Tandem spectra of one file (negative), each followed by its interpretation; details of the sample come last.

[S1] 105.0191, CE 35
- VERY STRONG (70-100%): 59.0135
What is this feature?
Ion formula C3H5O4-; adduct and structure open. A better scan would help confirm this. Retention time: 906 s.
Annotated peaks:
  59.0135 C2H3O2- (loss of CH2O2)

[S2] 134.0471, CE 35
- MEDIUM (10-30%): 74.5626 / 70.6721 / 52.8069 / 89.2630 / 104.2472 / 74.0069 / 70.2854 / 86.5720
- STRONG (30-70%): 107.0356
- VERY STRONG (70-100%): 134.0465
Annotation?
Ion formula C5H4N5-; adduct and structure open. A better scan would help confirm this. Some main peaks are unassigned, so the spectrum may be mixed. Retention time: 904 s.

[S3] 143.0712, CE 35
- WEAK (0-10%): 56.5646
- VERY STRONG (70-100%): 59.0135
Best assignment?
C7H11O3-; most likely C7H12O3 as [M-H]-. No structure assigned. A better scan would help confirm this. The spectrum may be mixed. Retention time: 901 s.
Annotated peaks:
  59.0135 C2H3O2- (loss of C5H8O)

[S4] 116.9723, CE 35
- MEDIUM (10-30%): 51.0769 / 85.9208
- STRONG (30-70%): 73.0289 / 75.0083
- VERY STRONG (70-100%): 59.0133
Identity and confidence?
Formula: undetermined. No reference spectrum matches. Retention time: 903 s.

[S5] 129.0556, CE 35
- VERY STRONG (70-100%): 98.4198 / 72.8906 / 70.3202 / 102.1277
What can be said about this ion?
Ion formula C6H9O3-; adduct and structure open. A better scan would help confirm this. Some main peaks are unassigned, so the spectrum may be mixed. Retention time: 901 s.

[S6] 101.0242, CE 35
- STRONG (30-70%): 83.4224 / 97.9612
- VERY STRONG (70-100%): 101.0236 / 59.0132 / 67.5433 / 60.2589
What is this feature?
Ion formula C4H5O3-; adduct and structure open. A better scan would help confirm this. Some main peaks are unassigned, so the spectrum may be mixed. Retention time: 904 s.

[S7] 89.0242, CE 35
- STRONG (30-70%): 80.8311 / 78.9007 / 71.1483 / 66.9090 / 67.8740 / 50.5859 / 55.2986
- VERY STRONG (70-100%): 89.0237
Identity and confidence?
Ion formula C3H5O3-; adduct and structure open. Possibly formed in the source. Some main peaks are unassigned, so the spectrum may be mixed. Retention time: 903 s.

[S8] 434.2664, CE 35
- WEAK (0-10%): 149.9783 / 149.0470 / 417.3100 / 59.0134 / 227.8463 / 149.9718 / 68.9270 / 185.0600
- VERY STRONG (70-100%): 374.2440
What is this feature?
C23H36N3O5-; most likely C21H33N3O3 as [M+CH3COO]-. No structure assigned. Class: Benzene and substituted derivatives. A better scan would help confirm this. Retention time: 903 s.
Chance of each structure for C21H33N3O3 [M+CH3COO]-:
  35% CC(C)(C)C(=O)Nc1cc(NC(=O)C(C)(C)C)cc(NC(=O)C(C)(C)C)c1
  3% N-[3,5-bis(3-methylbutanoylamino)phenyl]-3-methylbutanamide, CC(C)CC(=O)Nc1cc(NC(=O)CC(C)C)cc(NC(=O)CC(C)C)c1
  62% none of these
Annotated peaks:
  59.0134 C2H3O2-
  185.0600 C12H9O2-
  374.2440 C21H32N3O3- (loss of C2H4O2)

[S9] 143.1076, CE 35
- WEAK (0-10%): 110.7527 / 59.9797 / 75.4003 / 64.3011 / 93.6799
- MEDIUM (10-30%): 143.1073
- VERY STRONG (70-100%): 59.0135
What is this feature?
Ion formula C8H15O2-; adduct and structure open. A better scan would help confirm this. Retention time: 902 s.
Chance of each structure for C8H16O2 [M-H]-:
  22% Hexyl acetate, CCCCCCOC(C)=O
  78% none of these
Annotated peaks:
  59.0135 C2H3O2- (loss of C6H12)
  143.1073 precursor

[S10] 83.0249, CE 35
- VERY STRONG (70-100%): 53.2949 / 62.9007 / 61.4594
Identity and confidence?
Ion formula probably C3H3N2O-. A better scan would help confirm this. Some main peaks are unassigned, so the spectrum may be mixed. Retention time: 906 s.

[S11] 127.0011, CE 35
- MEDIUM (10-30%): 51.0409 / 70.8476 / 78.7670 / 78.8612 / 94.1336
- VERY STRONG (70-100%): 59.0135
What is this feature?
C3H4NaO4-; most likely C3H6O4 as [M+Na-2H]-. No structure assigned. This ion alone may not settle the call. Retention time: 904 s.
Annotated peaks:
  59.0135 C2H3O2- (loss of CHNaO2)

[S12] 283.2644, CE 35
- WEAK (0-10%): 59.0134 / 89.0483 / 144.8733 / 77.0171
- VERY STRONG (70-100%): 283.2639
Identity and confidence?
Ion formula C18H35O2-; adduct and structure open. Retention time: 904 s.

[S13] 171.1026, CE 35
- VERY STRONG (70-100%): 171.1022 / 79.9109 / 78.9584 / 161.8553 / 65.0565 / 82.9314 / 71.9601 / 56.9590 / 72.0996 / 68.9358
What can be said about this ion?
Ion formula C9H15O3-; adduct and structure open. A better scan would help confirm this. Some main peaks are unassigned, so the spectrum may be mixed. Retention time: 905 s.

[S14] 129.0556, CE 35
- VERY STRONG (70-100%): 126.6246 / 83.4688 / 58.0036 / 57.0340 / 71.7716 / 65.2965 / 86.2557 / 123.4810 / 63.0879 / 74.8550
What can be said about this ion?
Ion formula C6H9O3-; adduct and structure open. Some main peaks are unassigned, so the spectrum may be mixed. Retention time: 906 s.

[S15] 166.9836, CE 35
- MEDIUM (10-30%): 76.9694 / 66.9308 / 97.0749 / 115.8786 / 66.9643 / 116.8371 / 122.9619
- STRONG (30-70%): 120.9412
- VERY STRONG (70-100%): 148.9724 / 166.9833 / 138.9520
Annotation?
Reads as inorganic or metal-containing ion. Retention time: 907 s.

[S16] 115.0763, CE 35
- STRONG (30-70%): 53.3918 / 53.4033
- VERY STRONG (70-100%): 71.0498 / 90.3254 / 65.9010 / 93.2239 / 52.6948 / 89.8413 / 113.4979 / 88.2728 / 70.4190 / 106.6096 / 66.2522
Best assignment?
Ion formula C6H11O2-; adduct and structure open. A better scan would help confirm this. Some main peaks are unassigned, so the spectrum may be mixed. The spectrum may be mixed. Retention time: 903 s.

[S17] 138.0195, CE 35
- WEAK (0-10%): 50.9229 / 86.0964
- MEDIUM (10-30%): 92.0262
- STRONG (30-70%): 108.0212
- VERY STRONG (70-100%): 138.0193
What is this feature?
C6H4NO3-; most likely C6H5NO3 as [M-H]-. No structure assigned. Retention time: 902 s.

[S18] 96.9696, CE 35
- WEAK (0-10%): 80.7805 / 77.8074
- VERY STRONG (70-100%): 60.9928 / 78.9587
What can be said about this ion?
CH2ClO3-; most likely CH3ClO3 as [M-H]-. No structure assigned. A better scan would help confirm this. Retention time: 902 s.
Chance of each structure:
  24% chloromethanetriol, OC(O)(O)Cl as [M-H]-
  7% Carbonic acid, O=C(O)O as [M+Cl]-
  69% none of these
Annotated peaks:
  60.9928 CHO3- (loss of HCl)
  78.9587 CClO2- (loss of H2O)

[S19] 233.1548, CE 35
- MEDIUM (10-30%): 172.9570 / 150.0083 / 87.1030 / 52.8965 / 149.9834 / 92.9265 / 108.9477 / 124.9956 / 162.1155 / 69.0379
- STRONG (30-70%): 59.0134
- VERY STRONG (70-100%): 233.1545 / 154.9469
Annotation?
Ion formula probably C15H21O2-. Some main peaks are unassigned, so the spectrum may be mixed. Retention time: 906 s.

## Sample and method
Sample origin: Vibrio cholerae
Instrument: Thermo Fusion Orbitrap
Strain: N16961 background
Method: hilic neg
Material: bacterial cells
Sample: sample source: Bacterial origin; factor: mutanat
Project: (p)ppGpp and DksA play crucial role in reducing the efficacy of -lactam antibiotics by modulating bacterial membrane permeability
